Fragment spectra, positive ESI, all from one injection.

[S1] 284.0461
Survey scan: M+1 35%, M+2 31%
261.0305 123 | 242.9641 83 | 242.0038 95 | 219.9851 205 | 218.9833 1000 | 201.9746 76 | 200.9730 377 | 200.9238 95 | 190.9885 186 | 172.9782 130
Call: Reads as inorganic or metal-containing ion. tR 5.9 min. CE 40.

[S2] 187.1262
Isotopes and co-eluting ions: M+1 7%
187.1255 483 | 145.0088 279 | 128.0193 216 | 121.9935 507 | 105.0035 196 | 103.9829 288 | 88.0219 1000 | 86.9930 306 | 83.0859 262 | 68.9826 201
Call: Tentative composition C9H19N2S+. The call may need more than this one scan. Some main peaks are unassigned, so the spectrum may be mixed. tR 5.9 min. CE 40.

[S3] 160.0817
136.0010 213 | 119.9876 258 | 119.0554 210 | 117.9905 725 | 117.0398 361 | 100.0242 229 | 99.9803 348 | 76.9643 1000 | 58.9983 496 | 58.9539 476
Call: Reads as magnesium adduct ion (MgC5H14NO3+). The spectrum may be mixed. tR 5.9 min. CE 40.

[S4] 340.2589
340.2612 904 = precursor | 322.2497 589 = C18H32N3O2+ loss of H2O | 299.1746 1000 | 241.0976 267 | 212.2557 167 | 209.1650 344 = C12H21N2O+ | 187.0867 182 = C11H11N2O+ | 114.0911 358 = C6H12NO+ | 96.0812 342 = C6H10N+ | 89.0602 246
Call: Composition C18H34N3O3+; not identified further. tR 5.9 min. CE 40.

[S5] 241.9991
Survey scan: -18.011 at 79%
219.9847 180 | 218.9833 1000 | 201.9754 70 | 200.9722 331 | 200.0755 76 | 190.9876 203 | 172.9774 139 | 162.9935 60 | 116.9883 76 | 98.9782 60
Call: Reads as inorganic or metal-containing ion. tR 5.9 min. CE 40.

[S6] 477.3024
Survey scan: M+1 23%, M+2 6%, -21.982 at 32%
477.3026 1000 = precursor | 89.0601 6 = C4H9O2+ | 53.0366 23 | 53.0301 29
Call: C22H46NaO9+; most likely C22H46O9 as [M+Na]+. No structure assigned. Class: Organooxygen compounds. Another ion of the same compound would help confirm this. tR 5.9 min. CE 40.

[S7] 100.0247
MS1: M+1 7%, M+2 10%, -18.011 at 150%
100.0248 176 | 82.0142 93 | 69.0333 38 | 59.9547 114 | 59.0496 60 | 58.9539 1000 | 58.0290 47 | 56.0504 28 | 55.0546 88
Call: Unassigned. tR 5.9 min. CE 40.

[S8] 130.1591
130.1589 1000 = precursor | 107.0579 106 | 100.0243 71 | 88.9906 71 | 88.1124 863 = C5H14N+ loss of C3H6 | 87.9938 62 | 84.0808 91 | 84.0446 251 | 82.0133 61 | 70.9798 66
Call: Tentative composition C8H20N+. This scan alone may not settle the call. tR 5.9 min. CE 40.
Possible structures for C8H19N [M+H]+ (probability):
- Octodrine, CC(C)CCCC(C)N, p=0.14
- N,N-Diisopropylethylamine, CCN(C(C)C)C(C)C, p=0.07
- Octylamine, CCCCCCCCN, p=0.04
- something else, p=0.75

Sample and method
Species: Homo sapiens
Acquired on: Thermo Q Exactive HF-X Orbitrap
Strain: SNU-668 Erastin-resistant
Method: positive ion mode
Genotype: non-targeting control shRNA
Material: gastric cancer cells
This injection: chromatography: Reversed phase; ACQUITY UPLC HSS T3 (100 x 2.1 mm, 1.8 µm); sample source: NC2
Dataset: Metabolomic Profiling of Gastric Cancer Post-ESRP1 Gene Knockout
